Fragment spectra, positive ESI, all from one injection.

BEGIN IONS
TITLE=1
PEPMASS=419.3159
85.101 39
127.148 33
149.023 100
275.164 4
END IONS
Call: Assigned ions: 149.023 C8H5O3+, 127.148 C9H19+, 85.101 C6H13+. C26H43O4+; most likely C26H42O4 as [M+H]+. No structure assigned. Retention time: 19.6 min.
Possible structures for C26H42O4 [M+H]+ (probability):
30% Diisononyl phthalate, CC(C)CCCCCCOC(=O)c1ccccc1C(=O)OCCCCCCC(C)C
5% Bis(3,5,5-trimethylhexyl) phthalate, CC(CCOC(=O)c1ccccc1C(=O)OCCC(C)CC(C)(C)C)CC(C)(C)C
65% something else

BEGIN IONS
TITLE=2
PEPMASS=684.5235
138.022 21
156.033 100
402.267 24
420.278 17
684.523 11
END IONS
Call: Fragment formulas: 420.278 C21H42NO5S+, 402.267 C21H40NO4S+, 156.033 C3H10NO4S+, 138.022 C3H8NO3S+. C39H74NO6S+; most likely C39H73NO6S as [M+H]+. No structure assigned. Retention time: 19.4 min.
Possible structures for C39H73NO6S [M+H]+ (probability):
8% CCCCCCCCC=CCCCCCCCC(=O)NC(COC(=O)CCCCCCCC=CCCCCCCCC)CS(=O)(=O)O (in silico)
3% CCCCCCCCC=CCCCCCCCC(=O)N(CC(O)CS(=O)(=O)O)C(=O)CCCCCCCC=CCCCCCCCC (in silico)
89% something else

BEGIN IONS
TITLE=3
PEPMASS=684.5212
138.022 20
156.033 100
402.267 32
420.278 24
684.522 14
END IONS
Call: Main product ions: 402.267 C21H40NO4S+, 156.033 C3H10NO4S+. C39H74NO6S+; most likely C39H73NO6S as [M+H]+. No structure assigned. Retention time: 19.0 min.
Possible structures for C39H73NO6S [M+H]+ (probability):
8% CCCCCCCCC=CCCCCCCCC(=O)NC(COC(=O)CCCCCCCC=CCCCCCCCC)CS(=O)(=O)O (in silico)
3% CCCCCCCCC=CCCCCCCCC(=O)N(CC(O)CS(=O)(=O)O)C(=O)CCCCCCCC=CCCCCCCCC (in silico)
89% something else

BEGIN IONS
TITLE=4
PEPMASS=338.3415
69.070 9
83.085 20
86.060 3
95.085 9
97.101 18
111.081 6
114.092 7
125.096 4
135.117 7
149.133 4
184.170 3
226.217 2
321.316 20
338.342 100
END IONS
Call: Neutral losses: NH3 to 321.316. Peaks explained: 321.316 C22H41O+, 135.117 C10H15+, 97.101 C7H13+, 95.085 C7H11+, 83.085 C6H11+, 69.070 C5H9+. A weak lead: FA 22:1 amide, C22H43NO, [M+H]+. Retention time: 19.3 min.

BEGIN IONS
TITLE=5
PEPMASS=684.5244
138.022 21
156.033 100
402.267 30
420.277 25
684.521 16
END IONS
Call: Peaks explained: 420.277 C21H42NO5S+, 402.267 C21H40NO4S+, 156.033 C3H10NO4S+. C39H74NO6S+; most likely C39H73NO6S as [M+H]+. No structure assigned. Retention time: 18.9 min.
Possible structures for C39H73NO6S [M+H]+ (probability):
8% CCCCCCCCC=CCCCCCCCC(=O)NC(COC(=O)CCCCCCCC=CCCCCCCCC)CS(=O)(=O)O (in silico)
3% CCCCCCCCC=CCCCCCCCC(=O)N(CC(O)CS(=O)(=O)O)C(=O)CCCCCCCC=CCCCCCCCC (in silico)
89% something else

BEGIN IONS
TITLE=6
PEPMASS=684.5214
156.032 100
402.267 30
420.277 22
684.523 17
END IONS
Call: Peaks explained: 420.277 C21H42NO5S+, 402.267 C21H40NO4S+, 156.032 C3H10NO4S+. C39H74NO6S+; most likely C39H73NO6S as [M+H]+. No structure assigned. Retention time: 19.6 min.
Possible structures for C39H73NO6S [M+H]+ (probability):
8% CCCCCCCCC=CCCCCCCCC(=O)NC(COC(=O)CCCCCCCC=CCCCCCCCC)CS(=O)(=O)O (in silico)
3% CCCCCCCCC=CCCCCCCCC(=O)N(CC(O)CS(=O)(=O)O)C(=O)CCCCCCCC=CCCCCCCCC (in silico)
89% something else

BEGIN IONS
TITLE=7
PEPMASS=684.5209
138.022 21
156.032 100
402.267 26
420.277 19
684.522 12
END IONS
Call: Fragment formulas: 420.277 C21H42NO5S+, 402.267 C21H40NO4S+, 156.032 C3H10NO4S+, 138.022 C3H8NO3S+. C39H74NO6S+; most likely C39H73NO6S as [M+H]+. No structure assigned. Retention time: 19.2 min.
Possible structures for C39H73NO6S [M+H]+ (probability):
8% CCCCCCCCC=CCCCCCCCC(=O)NC(COC(=O)CCCCCCCC=CCCCCCCCC)CS(=O)(=O)O (in silico)
3% CCCCCCCCC=CCCCCCCCC(=O)N(CC(O)CS(=O)(=O)O)C(=O)CCCCCCCC=CCCCCCCCC (in silico)
89% something else

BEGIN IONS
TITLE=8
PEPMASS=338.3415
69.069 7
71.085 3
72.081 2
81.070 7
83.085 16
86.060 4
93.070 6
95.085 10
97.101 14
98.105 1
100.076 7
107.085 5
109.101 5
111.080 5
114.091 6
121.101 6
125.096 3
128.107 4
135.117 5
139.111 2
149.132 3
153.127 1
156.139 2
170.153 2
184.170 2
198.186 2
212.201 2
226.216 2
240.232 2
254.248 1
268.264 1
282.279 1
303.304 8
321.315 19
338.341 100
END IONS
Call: Neutral losses: NH3 to 321.315, H2O + NH3 to 303.304. Fragments: 321.315 C22H41O+, 97.101 C7H13+, 83.085 C6H11+. C22H44NO+; most likely C22H43NO as [M+H]+. No structure assigned. Class: Fatty Acyls. Retention time: 19.1 min.

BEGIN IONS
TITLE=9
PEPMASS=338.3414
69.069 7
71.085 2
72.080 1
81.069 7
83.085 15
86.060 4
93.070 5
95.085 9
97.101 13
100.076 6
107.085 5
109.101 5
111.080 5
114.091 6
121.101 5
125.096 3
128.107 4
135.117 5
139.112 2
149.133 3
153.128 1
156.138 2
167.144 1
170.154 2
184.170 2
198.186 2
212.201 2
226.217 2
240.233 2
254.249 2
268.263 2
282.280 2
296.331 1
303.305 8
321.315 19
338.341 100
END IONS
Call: Neutral losses: NH3 to 321.315, H2O + NH3 to 303.305. C22H44NO+; most likely C22H43NO as [M+H]+. No structure assigned. Retention time: 19.0 min.

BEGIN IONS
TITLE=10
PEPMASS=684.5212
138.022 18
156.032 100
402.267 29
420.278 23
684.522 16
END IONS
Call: Assigned ions: 402.267 C21H40NO4S+, 156.032 C3H10NO4S+. C39H74NO6S+; most likely C39H73NO6S as [M+H]+. No structure assigned. Retention time: 19.5 min.
Possible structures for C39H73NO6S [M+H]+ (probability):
8% CCCCCCCCC=CCCCCCCCC(=O)NC(COC(=O)CCCCCCCC=CCCCCCCCC)CS(=O)(=O)O (in silico)
3% CCCCCCCCC=CCCCCCCCC(=O)N(CC(O)CS(=O)(=O)O)C(=O)CCCCCCCC=CCCCCCCCC (in silico)
89% something else

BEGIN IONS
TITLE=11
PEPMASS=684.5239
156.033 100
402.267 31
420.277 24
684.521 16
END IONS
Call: Main product ions: 402.267 C21H40NO4S+, 156.033 C3H10NO4S+. C39H74NO6S+; most likely C39H73NO6S as [M+H]+. No structure assigned. Retention time: 18.7 min.
Possible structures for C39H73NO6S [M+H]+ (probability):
8% CCCCCCCCC=CCCCCCCCC(=O)NC(COC(=O)CCCCCCCC=CCCCCCCCC)CS(=O)(=O)O (in silico)
3% CCCCCCCCC=CCCCCCCCC(=O)N(CC(O)CS(=O)(=O)O)C(=O)CCCCCCCC=CCCCCCCCC (in silico)
89% something else

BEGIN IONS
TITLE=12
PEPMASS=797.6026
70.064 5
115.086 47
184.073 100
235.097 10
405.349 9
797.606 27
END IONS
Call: Small ions: 115.086 C5H11N2O+, 70.064 C4H8N+. Formula: undetermined. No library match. Retention time: 19.5 min.

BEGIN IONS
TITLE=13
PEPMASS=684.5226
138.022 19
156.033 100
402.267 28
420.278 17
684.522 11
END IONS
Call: Peaks explained: 420.278 C21H42NO5S+, 402.267 C21H40NO4S+, 156.033 C3H10NO4S+, 138.022 C3H8NO3S+. C39H74NO6S+; most likely C39H73NO6S as [M+H]+. No structure assigned. Retention time: 19.2 min.
Possible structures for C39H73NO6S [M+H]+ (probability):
8% CCCCCCCCC=CCCCCCCCC(=O)NC(COC(=O)CCCCCCCC=CCCCCCCCC)CS(=O)(=O)O (in silico)
3% CCCCCCCCC=CCCCCCCCC(=O)N(CC(O)CS(=O)(=O)O)C(=O)CCCCCCCC=CCCCCCCCC (in silico)
89% something else

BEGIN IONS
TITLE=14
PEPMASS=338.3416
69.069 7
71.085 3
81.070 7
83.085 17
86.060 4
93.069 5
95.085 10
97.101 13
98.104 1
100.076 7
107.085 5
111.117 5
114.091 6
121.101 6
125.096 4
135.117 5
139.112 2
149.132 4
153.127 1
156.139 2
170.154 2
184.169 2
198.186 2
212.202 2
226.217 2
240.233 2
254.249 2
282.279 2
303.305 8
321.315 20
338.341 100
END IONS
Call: Neutral losses: NH3 to 321.315, H2O + NH3 to 303.305. Assigned ions: 321.315 C22H41O+, 303.305 C22H39+, 97.101 C7H13+, 95.085 C7H11+, 83.085 C6H11+, 69.069 C5H9+. C22H44NO+; most likely C22H43NO as [M+H]+. No structure assigned. Retention time: 19.1 min.

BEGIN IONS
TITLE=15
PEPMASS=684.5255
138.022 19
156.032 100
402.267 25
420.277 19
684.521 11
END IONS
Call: Main product ions: 420.277 C21H42NO5S+, 402.267 C21H40NO4S+, 156.032 C3H10NO4S+, 138.022 C3H8NO3S+. C39H74NO6S+; most likely C39H73NO6S as [M+H]+. No structure assigned. Retention time: 19.0 min.
Possible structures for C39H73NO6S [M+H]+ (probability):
8% CCCCCCCCC=CCCCCCCCC(=O)NC(COC(=O)CCCCCCCC=CCCCCCCCC)CS(=O)(=O)O (in silico)
3% CCCCCCCCC=CCCCCCCCC(=O)N(CC(O)CS(=O)(=O)O)C(=O)CCCCCCCC=CCCCCCCCC (in silico)
89% something else

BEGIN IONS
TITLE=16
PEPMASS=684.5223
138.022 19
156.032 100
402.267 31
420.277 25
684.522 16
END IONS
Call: Fragments: 420.277 C21H42NO5S+, 402.267 C21H40NO4S+, 156.032 C3H10NO4S+, 138.022 C3H8NO3S+. C39H74NO6S+; most likely C39H73NO6S as [M+H]+. No structure assigned. Retention time: 19.4 min.
Possible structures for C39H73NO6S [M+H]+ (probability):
8% CCCCCCCCC=CCCCCCCCC(=O)NC(COC(=O)CCCCCCCC=CCCCCCCCC)CS(=O)(=O)O (in silico)
3% CCCCCCCCC=CCCCCCCCC(=O)N(CC(O)CS(=O)(=O)O)C(=O)CCCCCCCC=CCCCCCCCC (in silico)
89% something else

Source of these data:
Organism: Thalassobius
Instrument: impact II
Run details: strain: Cn-5-15; medium: agar; extract: Wet
Dataset: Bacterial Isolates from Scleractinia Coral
